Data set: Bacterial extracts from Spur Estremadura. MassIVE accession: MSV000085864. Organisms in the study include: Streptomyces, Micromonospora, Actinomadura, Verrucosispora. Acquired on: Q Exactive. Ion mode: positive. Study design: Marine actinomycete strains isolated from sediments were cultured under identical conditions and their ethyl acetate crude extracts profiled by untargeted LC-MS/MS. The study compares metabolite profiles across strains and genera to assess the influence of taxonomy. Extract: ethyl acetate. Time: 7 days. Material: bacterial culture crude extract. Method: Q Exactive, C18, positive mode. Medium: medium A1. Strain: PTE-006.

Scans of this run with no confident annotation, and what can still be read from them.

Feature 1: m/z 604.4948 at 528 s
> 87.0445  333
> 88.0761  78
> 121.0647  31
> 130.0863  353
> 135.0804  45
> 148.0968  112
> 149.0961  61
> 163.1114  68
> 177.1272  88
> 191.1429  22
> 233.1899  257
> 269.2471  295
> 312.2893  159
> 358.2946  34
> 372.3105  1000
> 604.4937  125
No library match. Candidate ion formulas, none certain: C37H66NO5+, score 0.63. Assuming C37H66NO5+: main product ions: 372.3105 C21H42NO4+, 312.2893 C19H38NO2+, 269.2471 C17H33O2+, 233.1899 C16H25O+, 177.1272 C12H17O+, 163.1114 C11H15O+, 149.0961 C10H13O+, 135.0804 C9H11O+, 87.0445 C4H7O2+.

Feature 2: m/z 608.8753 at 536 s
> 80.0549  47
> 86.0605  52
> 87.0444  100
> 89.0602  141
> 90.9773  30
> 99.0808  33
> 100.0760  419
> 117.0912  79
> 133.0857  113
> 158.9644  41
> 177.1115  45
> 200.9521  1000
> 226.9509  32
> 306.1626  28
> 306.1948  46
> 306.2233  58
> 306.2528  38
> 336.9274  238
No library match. Formula: undetermined. Low-mass fragments fit 117.0912 C6H13O2+, 100.0760 C5H10NO+, 89.0602 C4H9O2+, 87.0444 C4H7O2+, 86.0605 C4H8NO+.

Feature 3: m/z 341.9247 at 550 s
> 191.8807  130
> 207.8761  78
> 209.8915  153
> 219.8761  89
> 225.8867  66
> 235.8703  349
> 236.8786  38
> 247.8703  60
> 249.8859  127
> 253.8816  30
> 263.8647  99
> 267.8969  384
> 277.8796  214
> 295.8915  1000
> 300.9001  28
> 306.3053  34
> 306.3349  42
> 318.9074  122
Likely inorganic or metal-containing ion. Confidence 0.80.
